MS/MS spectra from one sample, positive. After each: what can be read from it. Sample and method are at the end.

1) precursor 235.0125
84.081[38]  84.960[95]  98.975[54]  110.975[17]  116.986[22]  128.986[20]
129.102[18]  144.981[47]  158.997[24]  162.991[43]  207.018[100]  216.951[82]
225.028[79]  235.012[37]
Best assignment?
Likely calcium adduct ion: CaC6H11O7+. Observed at 0.3 min.

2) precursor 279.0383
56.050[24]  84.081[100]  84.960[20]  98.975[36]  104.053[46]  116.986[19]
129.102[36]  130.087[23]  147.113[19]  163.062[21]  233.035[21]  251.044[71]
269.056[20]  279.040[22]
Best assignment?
Likely calcium adduct ion: CaC8H15O8+. Observed at 0.3 min.

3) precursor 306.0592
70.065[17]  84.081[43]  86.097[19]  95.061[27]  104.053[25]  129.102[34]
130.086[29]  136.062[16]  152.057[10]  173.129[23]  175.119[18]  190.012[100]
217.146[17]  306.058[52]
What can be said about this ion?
Small ions: 136.062 C5H6N5+, 129.102 C6H13N2O+, 95.061 C5H7N2+, 86.097 C5H12N+, 84.081 C5H10N+, 70.065 C4H8N+. Often a marker: 136.062 (protonated adenine), 86.097 (leucine or isoleucine immonium), 84.081 (lysine or pipecolate immonium); isomers are possible. Observed at 0.4 min.

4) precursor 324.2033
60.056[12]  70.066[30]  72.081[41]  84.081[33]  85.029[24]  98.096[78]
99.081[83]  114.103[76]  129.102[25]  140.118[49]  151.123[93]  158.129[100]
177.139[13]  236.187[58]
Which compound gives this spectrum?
Tentative formulas, best first: C15H26N5O3+ (score 0.25, explains 95%). Small ions: 158.129 C7H16N3O+, 151.123 C9H15N2+, 140.118 C7H14N3+, 129.102 C6H13N2O+, 114.103 C5H12N3+, 99.081 C6H11O+, 98.096 C6H12N+, 85.029 C4H5O2+, 84.081 C5H10N+, 72.081 C4H10N+, 70.066 C4H8N+. Often a marker: 84.081 (lysine or pipecolate immonium), 70.066 (proline immonium); isomers are possible. Observed at 0.4 min.

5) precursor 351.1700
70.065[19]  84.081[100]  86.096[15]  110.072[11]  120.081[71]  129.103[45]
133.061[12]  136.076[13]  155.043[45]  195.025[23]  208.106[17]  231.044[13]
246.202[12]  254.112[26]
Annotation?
Small ions: 136.076 C8H10NO+, 129.103 C6H13N2O+, 120.081 C8H10N+, 110.072 C5H8N3+, 86.096 C5H12N+, 84.081 C5H10N+, 70.065 C4H8N+. Often a marker: 120.081 (phenylalanine immonium), 84.081 (lysine or pipecolate immonium), 70.065 (proline immonium); isomers are possible. Observed at 0.5 min.

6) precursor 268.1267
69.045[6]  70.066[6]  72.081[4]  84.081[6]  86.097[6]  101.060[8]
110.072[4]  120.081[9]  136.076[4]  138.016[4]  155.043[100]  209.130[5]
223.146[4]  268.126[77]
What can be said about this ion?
Tentative composition C10H19N3NaO4+. Class: Carboxylic acids and derivatives. Observed at 0.5 min.
Fragment ions: m/z 69.045 C3H5N2+; m/z 70.066 C4H8N+; m/z 72.081 C4H10N+; m/z 84.081 C5H10N+; m/z 86.097 C5H12N+; m/z 101.060 C5H9O2+; m/z 110.072 C5H8N3+; m/z 120.081 C8H10N+; m/z 136.076 C8H10NO+; m/z 138.016 C4H5NNaO3+; m/z 155.043 C4H8N2NaO3+; m/z 268.126 precursor
Possible structures for C10H19N3O4 [M+Na]+ (probability): Ile-Asn, CCC(C)C(N)C(=O)NC(CC(N)=O)C(=O)O (8%); leucylasparagine, CC(C)CC(N)C(=O)NC(CC(N)=O)C(=O)O (4%); none of these (88%)

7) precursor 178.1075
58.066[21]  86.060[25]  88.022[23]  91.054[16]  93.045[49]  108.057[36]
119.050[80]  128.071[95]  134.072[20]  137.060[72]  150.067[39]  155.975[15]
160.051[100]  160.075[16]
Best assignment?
Tentative composition C7H16NO4+. Another ion of the same compound would help confirm this. Observed at 0.6 min.

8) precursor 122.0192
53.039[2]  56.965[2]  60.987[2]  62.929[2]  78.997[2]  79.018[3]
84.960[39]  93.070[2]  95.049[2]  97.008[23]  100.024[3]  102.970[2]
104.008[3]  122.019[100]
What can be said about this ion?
Unknown. Observed at 0.7 min.

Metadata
Species: Rattus norvegicus
Acquired on: Q Exactive
Preparation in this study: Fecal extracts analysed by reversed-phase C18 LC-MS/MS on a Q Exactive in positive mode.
Setting: normal light-dark cycle
Treatment: control diet
Material: feces
Data set: ONR Primary - Rat - fecal
Keywords: ONR, Stool, metabolomics, sleep, GNPS
Accession: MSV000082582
